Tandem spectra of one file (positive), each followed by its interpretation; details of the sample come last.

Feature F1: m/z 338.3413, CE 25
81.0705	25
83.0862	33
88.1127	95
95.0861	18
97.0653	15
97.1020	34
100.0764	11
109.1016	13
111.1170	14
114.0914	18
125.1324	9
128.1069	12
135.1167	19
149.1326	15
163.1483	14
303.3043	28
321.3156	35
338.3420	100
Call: Ion C22H44NO+, likely [M+H]+ of C22H43NO; structure open. Class: Fatty Acyls. Confidence 0.93. It comes off at 967 s.
Peak assignments: 81.0705 = C6H9+ | 83.0862 = C6H11+ | 88.1127 = C5H14N+ | 95.0861 = C7H11+ | 97.0653 = C6H9O+ | 97.1020 = C7H13+ | 100.0764 = C5H10NO+ | 109.1016 = C8H13+ | 111.1170 = C8H15+ | 114.0914 = C6H12NO+ | 125.1324 = C9H17+ | 128.1069 = C7H14NO+ | 135.1167 = C10H15+ | 149.1326 = C11H17+ | 163.1483 = C12H19+ | 338.3420 = C22H44NO+ (precursor)

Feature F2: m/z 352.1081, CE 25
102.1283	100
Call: By mass alone: 102.1283 C6H16N+. Tentative formulas, best first: C9H22NO13+, score 0.14. It comes off at 969 s.

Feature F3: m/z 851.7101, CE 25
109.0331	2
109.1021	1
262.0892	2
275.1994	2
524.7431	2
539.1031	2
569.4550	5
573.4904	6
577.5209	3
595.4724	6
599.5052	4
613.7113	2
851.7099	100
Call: Ion formula probably C53H96NaO6+. It comes off at 969 s.
Peak assignments: 109.1021 = C8H13+ | 275.1994 = C16H28NaO2+ | 569.4550 = C35H62NaO4+ | 573.4904 = C37H65O4+ | 595.4724 = C37H64NaO4+ | 851.7099 = C53H96NaO6+ (precursor)

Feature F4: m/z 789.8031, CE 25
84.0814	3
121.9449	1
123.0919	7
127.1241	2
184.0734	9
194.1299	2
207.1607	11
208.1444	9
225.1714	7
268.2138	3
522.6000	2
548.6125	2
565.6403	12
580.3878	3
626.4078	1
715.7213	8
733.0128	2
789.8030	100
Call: By mass alone: 127.1241 C7H15N2+, 123.0919 C7H11N2+, 84.0814 C5H10N+. Commonly read as 84.0814 (lysine or pipecolate immonium), though other structures fit. It comes off at 971 s.

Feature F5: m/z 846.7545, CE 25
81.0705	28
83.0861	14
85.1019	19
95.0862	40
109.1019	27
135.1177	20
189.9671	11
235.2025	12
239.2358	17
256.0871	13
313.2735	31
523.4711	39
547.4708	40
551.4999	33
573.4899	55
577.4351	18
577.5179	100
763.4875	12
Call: The ion is C53H100NO6+. This scan alone may not settle the call. It comes off at 972 s.

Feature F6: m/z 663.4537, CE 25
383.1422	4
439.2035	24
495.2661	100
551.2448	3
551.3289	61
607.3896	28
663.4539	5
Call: Likely Tris(2,4-di-tert-butylphenyl)phosphate, CC(C)(C)c1ccc(OP(=O)(Oc2ccc(C(C)(C)C)cc2C(C)(C)C)Oc2ccc(C(C)(C)C)cc2C(C)(C)C)c(C(C)(C)C)c1 (C42H63O4P, [M+H]+). It comes off at 974 s.

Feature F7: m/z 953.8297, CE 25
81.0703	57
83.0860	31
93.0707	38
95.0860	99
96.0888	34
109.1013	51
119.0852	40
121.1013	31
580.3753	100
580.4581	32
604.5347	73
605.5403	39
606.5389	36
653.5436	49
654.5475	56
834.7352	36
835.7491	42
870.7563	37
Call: Ion formula probably C60H109N2O6+. This ion alone may not settle the call. Confidence 0.79. It comes off at 974 s.
Peak assignments: 81.0703 = C6H9+ | 83.0860 = C6H11+ | 93.0707 = C7H9+ | 95.0860 = C7H11+ | 109.1013 = C8H13+ | 119.0852 = C9H11+ | 121.1013 = C9H13+ | 580.4581 = C34H62NO6+ | 604.5347 = C38H70NO4+ | 605.5403 = C38H71NO4+• | 606.5389 = C42H70O2+• | 654.5475 = C42H72NO4+ | 834.7352 = C55H96NO4+ | 835.7491 = C58H95N2O+ | 870.7563 = C55H100NO6+

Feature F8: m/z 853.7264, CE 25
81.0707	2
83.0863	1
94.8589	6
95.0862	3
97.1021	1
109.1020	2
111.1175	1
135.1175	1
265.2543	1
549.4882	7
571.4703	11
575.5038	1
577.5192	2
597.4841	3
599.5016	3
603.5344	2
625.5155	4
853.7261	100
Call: The ion is C53H98NaO6+. It comes off at 976 s.

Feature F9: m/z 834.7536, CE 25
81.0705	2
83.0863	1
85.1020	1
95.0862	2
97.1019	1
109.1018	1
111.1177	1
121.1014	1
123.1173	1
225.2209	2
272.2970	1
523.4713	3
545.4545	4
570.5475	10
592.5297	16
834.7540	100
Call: Ion formula probably C52H100NO6+. It comes off at 981 s.

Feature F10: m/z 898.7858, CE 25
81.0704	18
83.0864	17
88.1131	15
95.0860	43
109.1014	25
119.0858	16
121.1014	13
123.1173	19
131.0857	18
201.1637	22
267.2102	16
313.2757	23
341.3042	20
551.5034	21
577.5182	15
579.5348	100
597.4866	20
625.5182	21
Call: The ion is C57H104NO6+. Class: Glycerolipids. Confidence 0.99. It comes off at 982 s.
Peak assignments: 81.0704 = C6H9+ | 83.0864 = C6H11+ | 95.0860 = C7H11+ | 109.1014 = C8H13+ | 119.0858 = C9H11+ | 121.1014 = C9H13+ | 123.1173 = C9H15+ | 131.0857 = C10H11+ | 313.2757 = C19H37O3+

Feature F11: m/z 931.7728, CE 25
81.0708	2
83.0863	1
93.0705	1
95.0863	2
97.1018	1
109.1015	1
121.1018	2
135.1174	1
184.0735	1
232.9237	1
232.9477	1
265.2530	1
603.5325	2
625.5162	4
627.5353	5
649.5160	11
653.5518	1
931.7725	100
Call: The ion is C59H104NaO6+. It comes off at 983 s.

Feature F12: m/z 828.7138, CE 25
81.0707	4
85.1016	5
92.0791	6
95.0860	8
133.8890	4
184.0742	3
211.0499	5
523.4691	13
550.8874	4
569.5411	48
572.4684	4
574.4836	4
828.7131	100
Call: The ion is C51H96NaO6+. The selected precursor is its M+1 isotope peak. It comes off at 984 s.

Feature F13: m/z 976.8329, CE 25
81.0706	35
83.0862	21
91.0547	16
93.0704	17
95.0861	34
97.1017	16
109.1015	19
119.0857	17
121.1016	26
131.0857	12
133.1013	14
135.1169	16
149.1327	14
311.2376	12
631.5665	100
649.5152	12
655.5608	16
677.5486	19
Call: The ion is C63H110NO6+. Class: Glycerolipids. Confidence 1.00. It comes off at 985 s.
Peak assignments: 81.0706 = C6H9+ | 83.0862 = C6H11+ | 91.0547 = C7H7+ | 93.0704 = C7H9+ | 95.0861 = C7H11+ | 97.1017 = C7H13+ | 109.1015 = C8H13+ | 119.0857 = C9H11+ | 121.1016 = C9H13+ | 131.0857 = C10H11+ | 133.1013 = C10H13+ | 135.1169 = C10H15+ | 149.1327 = C11H17+ | 311.2376 = C22H31O+

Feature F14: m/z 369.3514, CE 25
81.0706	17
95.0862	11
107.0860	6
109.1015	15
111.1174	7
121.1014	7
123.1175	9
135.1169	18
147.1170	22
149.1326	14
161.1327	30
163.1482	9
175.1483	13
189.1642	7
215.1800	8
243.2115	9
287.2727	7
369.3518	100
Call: [M+H-2H2O]+ of C27H48O2; a weak lead is 5-beta-cholestan-3-beta,6-beta-diol, CC(C)CCCC(C)C1CCC2C3CC(O)C4CC(O)CCC4(C)C3CCC12C or something close to it. Class: Steroids and steroid derivatives. Confidence 0.68. It comes off at 986 s.
Chance of each structure: Cholesterol, CC(C)CCCC(C)C1CCC2C3CC=C4CC(O)CCC4(C)C3CCC12C as [M+H-H2O]+: 0.30 | 5-beta-cholestan-3-beta,6-beta-diol, CC(C)CCCC(C)C1CCC2C3CC(O)C4CC(O)CCC4(C)C3CCC12C as [M+H-2H2O]+: 0.05 | not listed: 0.65
Peak assignments: 81.0706 = C6H9+ | 95.0862 = C7H11+ | 107.0860 = C8H11+ | 109.1015 = C8H13+ | 111.1174 = C8H15+ | 121.1014 = C9H13+ | 123.1175 = C9H15+ | 135.1169 = C10H15+ | 147.1170 = C11H15+ | 149.1326 = C11H17+ | 161.1327 = C12H17+ | 163.1482 = C12H19+ | 175.1483 = C13H19+ | 189.1642 = C14H21+ | 215.1800 = C16H23+ | 243.2115 = C18H27+ | 369.3518 = C27H45+ (precursor)

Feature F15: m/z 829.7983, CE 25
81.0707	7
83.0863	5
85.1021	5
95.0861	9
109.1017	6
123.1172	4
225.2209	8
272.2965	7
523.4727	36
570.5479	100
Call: By mass alone: 109.1017 C8H13+, 95.0861 C7H11+, 81.0707 C6H9+. It comes off at 987 s.

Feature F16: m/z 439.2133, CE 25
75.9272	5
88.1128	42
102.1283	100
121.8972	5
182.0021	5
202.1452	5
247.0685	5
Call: By mass alone: 102.1283 C6H16N+, 88.1128 C5H14N+. It comes off at 987 s.

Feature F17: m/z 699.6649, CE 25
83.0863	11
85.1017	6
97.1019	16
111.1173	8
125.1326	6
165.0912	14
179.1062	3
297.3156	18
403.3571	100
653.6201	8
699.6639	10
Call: By mass alone: 125.1326 C9H17+, 111.1173 C8H15+, 97.1019 C7H13+, 85.1017 C6H13+, 83.0863 C6H11+. It comes off at 988 s.

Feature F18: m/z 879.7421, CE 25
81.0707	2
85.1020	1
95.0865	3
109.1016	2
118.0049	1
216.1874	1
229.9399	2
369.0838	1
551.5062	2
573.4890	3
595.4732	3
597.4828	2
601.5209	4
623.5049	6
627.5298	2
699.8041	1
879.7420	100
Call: Ion C55H100NaO6+, likely [M+Na]+ of C55H100O6; structure open. Class: Glycerolipids. This scan alone may not settle the call. Confidence 0.90. It comes off at 990 s.
Peak assignments: 81.0707 = C6H9+ | 85.1020 = C6H13+ | 95.0865 = C7H11+ | 109.1016 = C8H13+ | 216.1874 = C16H24+• | 551.5062 = C35H67O4+ | 595.4732 = C37H64NaO4+ | 623.5049 = C39H68NaO4+ | 879.7420 = C55H100NaO6+ (precursor)

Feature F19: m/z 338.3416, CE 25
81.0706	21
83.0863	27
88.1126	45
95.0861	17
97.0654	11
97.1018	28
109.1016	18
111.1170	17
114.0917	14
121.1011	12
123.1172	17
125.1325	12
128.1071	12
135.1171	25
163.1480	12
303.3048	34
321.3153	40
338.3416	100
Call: Ion C22H44NO+, likely [M+H]+ of C22H43NO; structure open. Class: Fatty Acyls. Confidence 0.95. It comes off at 991 s.
Peak assignments: 81.0706 = C6H9+ | 83.0863 = C6H11+ | 88.1126 = C5H14N+ | 95.0861 = C7H11+ | 97.0654 = C6H9O+ | 97.1018 = C7H13+ | 109.1016 = C8H13+ | 111.1170 = C8H15+ | 114.0917 = C6H12NO+ | 121.1011 = C9H13+ | 123.1172 = C9H15+ | 125.1325 = C9H17+ | 128.1071 = C7H14NO+ | 135.1171 = C10H15+ | 163.1480 = C12H19+ | 338.3416 = C22H44NO+ (precursor)

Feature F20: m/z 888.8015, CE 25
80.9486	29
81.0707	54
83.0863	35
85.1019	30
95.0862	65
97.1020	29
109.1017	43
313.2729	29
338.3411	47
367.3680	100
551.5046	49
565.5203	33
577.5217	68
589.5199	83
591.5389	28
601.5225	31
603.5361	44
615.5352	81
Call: The ion is C56H106NO6+. Class: Glycerolipids. Confidence 0.99. It comes off at 994 s.
Peak assignments: 81.0707 = C6H9+ | 83.0863 = C6H11+ | 85.1019 = C6H13+ | 95.0862 = C7H11+ | 97.1020 = C7H13+ | 109.1017 = C8H13+ | 551.5046 = C35H67O4+ | 565.5203 = C36H69O4+ | 577.5217 = C37H69O4+ | 589.5199 = C38H69O4+ | 591.5389 = C38H71O4+ | 601.5225 = C39H69O4+ | 603.5361 = C39H71O4+

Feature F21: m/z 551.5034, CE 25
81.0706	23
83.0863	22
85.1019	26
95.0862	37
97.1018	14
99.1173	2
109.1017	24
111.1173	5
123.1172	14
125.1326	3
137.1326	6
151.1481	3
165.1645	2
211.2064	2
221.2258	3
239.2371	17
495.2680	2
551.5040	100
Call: Ion formula probably C35H67O4+. Class: Glycerolipids. Confidence 0.70. It comes off at 994 s.
Peak assignments: 81.0706 = C6H9+ | 83.0863 = C6H11+ | 85.1019 = C6H13+ | 95.0862 = C7H11+ | 97.1018 = C7H13+ | 99.1173 = C7H15+ | 109.1017 = C8H13+ | 111.1173 = C8H15+ | 123.1172 = C9H15+ | 125.1326 = C9H17+ | 137.1326 = C10H17+ | 151.1481 = C11H19+ | 165.1645 = C12H21+ | 211.2064 = C14H27O+ | 239.2371 = C16H31O+ | 551.5040 = C35H67O4+ (precursor)

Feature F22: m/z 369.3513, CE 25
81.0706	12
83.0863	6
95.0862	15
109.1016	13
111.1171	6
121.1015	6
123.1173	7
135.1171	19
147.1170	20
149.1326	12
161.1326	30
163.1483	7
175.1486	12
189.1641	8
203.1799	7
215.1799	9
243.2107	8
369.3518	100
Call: [M+H-2H2O]+ of C27H48O2; a weak lead is 5-beta-cholestan-3-beta,6-beta-diol, CC(C)CCCC(C)C1CCC2C3CC(O)C4CC(O)CCC4(C)C3CCC12C or something close to it. Class: Steroids and steroid derivatives. Confidence 0.68. It comes off at 997 s.
Chance of each structure: Cholesterol, CC(C)CCCC(C)C1CCC2C3CC=C4CC(O)CCC4(C)C3CCC12C as [M+H-H2O]+: 0.30 | 5-beta-cholestan-3-beta,6-beta-diol, CC(C)CCCC(C)C1CCC2C3CC(O)C4CC(O)CCC4(C)C3CCC12C as [M+H-2H2O]+: 0.05 | not listed: 0.65
Peak assignments: 81.0706 = C6H9+ | 83.0863 = C6H11+ | 95.0862 = C7H11+ | 109.1016 = C8H13+ | 111.1171 = C8H15+ | 121.1015 = C9H13+ | 123.1173 = C9H15+ | 135.1171 = C10H15+ | 147.1170 = C11H15+ | 149.1326 = C11H17+ | 161.1326 = C12H17+ | 163.1483 = C12H19+ | 175.1486 = C13H19+ | 189.1641 = C14H21+ | 203.1799 = C15H23+ | 215.1799 = C16H23+ | 369.3518 = C27H45+ (precursor)

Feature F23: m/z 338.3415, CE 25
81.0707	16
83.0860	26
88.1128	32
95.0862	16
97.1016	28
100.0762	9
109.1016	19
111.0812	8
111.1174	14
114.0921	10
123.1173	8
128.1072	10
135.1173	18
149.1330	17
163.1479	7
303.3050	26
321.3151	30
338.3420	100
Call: Ion C22H44NO+, likely [M+H]+ of C22H43NO; structure open. Confidence 0.95. It comes off at 999 s.
Peak assignments: 81.0707 = C6H9+ | 83.0860 = C6H11+ | 88.1128 = C5H14N+ | 95.0862 = C7H11+ | 97.1016 = C7H13+ | 100.0762 = C5H10NO+ | 109.1016 = C8H13+ | 111.0812 = C7H11O+ | 111.1174 = C8H15+ | 114.0921 = C6H12NO+ | 123.1173 = C9H15+ | 128.1072 = C7H14NO+ | 135.1173 = C10H15+ | 149.1330 = C11H17+ | 338.3420 = C22H44NO+ (precursor)

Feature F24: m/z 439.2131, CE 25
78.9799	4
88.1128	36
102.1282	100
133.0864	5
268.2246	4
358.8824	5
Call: By mass alone: 102.1282 C6H16N+, 88.1128 C5H14N+. It comes off at 1002 s.

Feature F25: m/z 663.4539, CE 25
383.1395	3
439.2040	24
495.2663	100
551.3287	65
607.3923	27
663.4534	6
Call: Likely Tris(2,4-di-tert-butylphenyl)phosphate, CC(C)(C)c1ccc(OP(=O)(Oc2ccc(C(C)(C)C)cc2C(C)(C)C)Oc2ccc(C(C)(C)C)cc2C(C)(C)C)c(C(C)(C)C)c1 (C42H63O4P, [M+H]+). It comes off at 1003 s.

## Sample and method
Organism or sample type: Homo sapiens
Acquired on: Thermo Q Exactive Orbitrap
Material: renal cancer cells
Method: positive ion mode
Extract: methanol-chloroform lipid extraction
Genotype: STBD1 knockdown (shSTBD1)
Medium: DMEM with 10% fetal bovine serum
Strain: RCC4
Project: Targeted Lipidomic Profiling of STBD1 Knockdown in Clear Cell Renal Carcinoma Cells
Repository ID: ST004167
